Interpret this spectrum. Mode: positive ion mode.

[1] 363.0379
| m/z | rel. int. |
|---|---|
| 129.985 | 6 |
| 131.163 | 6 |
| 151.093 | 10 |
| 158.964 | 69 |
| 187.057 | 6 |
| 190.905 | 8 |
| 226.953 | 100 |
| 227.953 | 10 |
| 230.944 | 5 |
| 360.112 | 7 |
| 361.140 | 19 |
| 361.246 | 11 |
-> Likely inorganic or metal-containing ion. This scan alone may not settle the call. Retention time: 11.9 min.

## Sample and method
Source: Cyanobacteria
Instrument: maXis
Preparation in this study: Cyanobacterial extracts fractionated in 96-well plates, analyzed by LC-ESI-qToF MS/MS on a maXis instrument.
Method: LC-ESI-qToF MS/MS, maXis
Study: Cyanobacteria
